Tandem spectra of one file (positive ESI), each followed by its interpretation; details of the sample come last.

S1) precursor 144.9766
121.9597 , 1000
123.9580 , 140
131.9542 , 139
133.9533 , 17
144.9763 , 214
Likely inorganic or metal-containing ion. (p = 0.80). Eluted at 10.0 min.

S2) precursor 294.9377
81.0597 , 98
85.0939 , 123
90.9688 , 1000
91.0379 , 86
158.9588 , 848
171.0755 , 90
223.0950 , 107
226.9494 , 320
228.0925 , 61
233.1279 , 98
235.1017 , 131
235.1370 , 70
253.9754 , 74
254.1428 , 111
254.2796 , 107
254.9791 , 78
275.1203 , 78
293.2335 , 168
Tentative composition C6H8NaO6S3+. Another ion of the same compound would help confirm this. Much of the strong signal is not assigned to this ion. Eluted at 10.0 min.

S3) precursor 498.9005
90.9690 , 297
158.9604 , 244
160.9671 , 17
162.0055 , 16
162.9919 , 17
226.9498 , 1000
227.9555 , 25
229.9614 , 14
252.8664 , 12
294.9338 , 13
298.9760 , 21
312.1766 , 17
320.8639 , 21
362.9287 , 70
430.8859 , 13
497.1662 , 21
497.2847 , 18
Likely inorganic or metal-containing ion. (p = 0.80). Eluted at 10.0 min.

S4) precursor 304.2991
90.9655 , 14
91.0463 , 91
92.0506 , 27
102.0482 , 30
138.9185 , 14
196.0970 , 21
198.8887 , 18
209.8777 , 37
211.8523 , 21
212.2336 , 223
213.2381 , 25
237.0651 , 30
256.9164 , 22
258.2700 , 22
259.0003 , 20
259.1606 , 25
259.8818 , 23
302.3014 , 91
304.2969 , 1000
Tentative composition C21H38N+. Eluted at 10.0 min.

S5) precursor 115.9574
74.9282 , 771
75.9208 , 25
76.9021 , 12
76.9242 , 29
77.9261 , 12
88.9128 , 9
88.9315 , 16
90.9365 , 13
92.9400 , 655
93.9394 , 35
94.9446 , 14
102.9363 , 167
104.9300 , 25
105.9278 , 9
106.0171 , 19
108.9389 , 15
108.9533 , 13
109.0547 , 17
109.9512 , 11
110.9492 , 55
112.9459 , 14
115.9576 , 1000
Likely inorganic or metal-containing ion. (p = 0.80). Eluted at 10.0 min.

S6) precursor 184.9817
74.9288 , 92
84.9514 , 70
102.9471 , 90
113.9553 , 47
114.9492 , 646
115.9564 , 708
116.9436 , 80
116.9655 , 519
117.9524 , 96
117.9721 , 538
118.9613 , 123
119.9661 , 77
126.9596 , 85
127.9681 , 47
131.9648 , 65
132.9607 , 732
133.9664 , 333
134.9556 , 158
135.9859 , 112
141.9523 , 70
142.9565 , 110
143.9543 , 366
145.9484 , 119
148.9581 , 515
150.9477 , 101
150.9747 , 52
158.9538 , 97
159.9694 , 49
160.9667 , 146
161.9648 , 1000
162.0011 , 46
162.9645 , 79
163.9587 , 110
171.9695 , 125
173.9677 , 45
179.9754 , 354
Likely inorganic or metal-containing ion. (p = 0.80). Eluted at 10.1 min.

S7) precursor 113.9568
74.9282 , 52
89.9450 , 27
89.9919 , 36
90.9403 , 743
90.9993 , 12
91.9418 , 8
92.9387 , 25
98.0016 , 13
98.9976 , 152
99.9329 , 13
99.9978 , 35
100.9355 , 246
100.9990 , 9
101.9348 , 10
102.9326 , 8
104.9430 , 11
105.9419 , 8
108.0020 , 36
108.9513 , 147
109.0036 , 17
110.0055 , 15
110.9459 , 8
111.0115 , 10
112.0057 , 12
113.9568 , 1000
Likely inorganic or metal-containing ion. (p = 0.80). Eluted at 10.1 min.

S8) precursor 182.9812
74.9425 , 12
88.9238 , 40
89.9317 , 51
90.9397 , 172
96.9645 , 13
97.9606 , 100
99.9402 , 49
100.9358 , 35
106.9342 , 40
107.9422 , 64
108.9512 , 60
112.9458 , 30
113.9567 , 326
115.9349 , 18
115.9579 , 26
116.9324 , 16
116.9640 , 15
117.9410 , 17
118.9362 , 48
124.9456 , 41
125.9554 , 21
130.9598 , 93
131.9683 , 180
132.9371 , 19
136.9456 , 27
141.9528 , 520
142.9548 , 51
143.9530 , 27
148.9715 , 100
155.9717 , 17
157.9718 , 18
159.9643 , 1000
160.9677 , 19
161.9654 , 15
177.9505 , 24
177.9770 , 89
Likely inorganic or metal-containing ion. (p = 0.80). Eluted at 10.1 min.

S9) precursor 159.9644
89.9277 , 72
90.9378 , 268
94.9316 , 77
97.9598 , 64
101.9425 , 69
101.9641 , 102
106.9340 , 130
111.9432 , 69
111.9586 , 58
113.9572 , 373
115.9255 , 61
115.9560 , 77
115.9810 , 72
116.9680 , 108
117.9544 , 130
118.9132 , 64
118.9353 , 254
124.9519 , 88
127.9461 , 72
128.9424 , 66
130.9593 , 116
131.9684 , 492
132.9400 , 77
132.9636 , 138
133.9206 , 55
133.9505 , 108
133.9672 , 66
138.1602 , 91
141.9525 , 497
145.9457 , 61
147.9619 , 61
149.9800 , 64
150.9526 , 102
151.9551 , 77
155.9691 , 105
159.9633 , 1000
Likely inorganic or metal-containing ion. A better scan would help confirm this. (p = 0.77). Eluted at 10.1 min.

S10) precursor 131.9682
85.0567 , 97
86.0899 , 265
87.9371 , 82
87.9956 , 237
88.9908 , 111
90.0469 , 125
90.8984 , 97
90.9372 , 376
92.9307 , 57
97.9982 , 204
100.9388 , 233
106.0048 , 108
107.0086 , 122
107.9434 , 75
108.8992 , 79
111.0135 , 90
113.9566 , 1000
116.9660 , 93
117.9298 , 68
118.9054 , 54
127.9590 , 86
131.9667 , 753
Likely inorganic or metal-containing ion. A better scan would help confirm this. (p = 0.76). Eluted at 10.1 min.

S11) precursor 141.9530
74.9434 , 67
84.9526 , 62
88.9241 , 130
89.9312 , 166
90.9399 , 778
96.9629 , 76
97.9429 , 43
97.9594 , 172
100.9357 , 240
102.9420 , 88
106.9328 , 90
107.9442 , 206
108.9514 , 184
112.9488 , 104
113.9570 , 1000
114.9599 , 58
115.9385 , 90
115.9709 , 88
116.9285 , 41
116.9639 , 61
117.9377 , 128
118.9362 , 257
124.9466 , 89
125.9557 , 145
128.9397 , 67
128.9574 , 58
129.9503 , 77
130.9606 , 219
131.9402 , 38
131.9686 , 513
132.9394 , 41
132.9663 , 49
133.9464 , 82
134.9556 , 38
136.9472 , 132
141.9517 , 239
Likely inorganic or metal-containing ion. (p = 0.80). Eluted at 10.2 min.

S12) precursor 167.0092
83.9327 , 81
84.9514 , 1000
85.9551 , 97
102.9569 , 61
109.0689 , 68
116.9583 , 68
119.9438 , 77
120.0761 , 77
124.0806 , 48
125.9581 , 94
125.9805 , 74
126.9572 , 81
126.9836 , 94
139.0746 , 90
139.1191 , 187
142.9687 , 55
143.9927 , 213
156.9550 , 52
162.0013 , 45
Likely inorganic or metal-containing ion. A better scan would help confirm this. (p = 0.74). Eluted at 10.3 min.

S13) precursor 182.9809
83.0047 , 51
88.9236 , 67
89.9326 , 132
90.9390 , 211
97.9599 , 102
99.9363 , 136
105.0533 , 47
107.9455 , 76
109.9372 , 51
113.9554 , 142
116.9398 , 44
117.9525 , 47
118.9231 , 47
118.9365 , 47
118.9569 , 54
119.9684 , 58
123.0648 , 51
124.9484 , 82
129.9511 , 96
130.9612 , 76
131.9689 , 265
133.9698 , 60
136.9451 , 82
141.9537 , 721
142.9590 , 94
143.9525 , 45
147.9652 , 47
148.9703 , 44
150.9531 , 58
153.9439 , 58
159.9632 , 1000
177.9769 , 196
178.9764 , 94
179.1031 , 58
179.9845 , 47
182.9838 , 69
Likely inorganic or metal-containing ion. (p = 0.80). Eluted at 10.7 min.

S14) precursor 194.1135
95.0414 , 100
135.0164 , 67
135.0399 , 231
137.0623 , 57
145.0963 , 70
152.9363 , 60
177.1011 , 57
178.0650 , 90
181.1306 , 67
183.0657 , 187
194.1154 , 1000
Mass differences fit C3H9N to 135.0399. Eluted at 11.0 min.

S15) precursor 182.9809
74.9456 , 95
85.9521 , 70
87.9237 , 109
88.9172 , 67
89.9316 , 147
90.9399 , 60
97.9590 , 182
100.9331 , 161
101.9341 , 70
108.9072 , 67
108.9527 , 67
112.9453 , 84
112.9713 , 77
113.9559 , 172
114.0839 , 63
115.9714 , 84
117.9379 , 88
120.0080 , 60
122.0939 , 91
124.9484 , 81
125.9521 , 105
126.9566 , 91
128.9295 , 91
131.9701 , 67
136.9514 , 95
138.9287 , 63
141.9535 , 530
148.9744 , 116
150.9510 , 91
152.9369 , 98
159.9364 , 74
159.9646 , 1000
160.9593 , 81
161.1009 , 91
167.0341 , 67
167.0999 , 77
Likely inorganic or metal-containing ion. A better scan would help confirm this. (p = 0.78). Eluted at 11.2 min.

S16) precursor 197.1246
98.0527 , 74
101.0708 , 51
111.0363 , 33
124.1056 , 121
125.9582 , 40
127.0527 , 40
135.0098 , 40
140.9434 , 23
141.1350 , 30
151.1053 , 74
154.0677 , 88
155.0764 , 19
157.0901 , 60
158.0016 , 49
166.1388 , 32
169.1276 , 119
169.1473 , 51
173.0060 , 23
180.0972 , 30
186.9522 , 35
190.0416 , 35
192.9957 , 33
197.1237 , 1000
Mass differences fit NH3 to 180.0972, C3H6 to 155.0764. Eluted at 11.4 min.

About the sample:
Study organism: Homo sapiens
Instrument: maXis
Preparation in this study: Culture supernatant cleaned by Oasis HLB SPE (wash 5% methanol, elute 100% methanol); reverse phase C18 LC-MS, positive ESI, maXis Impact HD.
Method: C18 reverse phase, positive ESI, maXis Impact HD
Medium: tryptic soy broth
Setting: aerobic
Strain: Escherichia coli MS 124-1
Material: culture supernatant
Extract: SPE, 100% methanol elution
Title: HMP cultures full set
MassIVE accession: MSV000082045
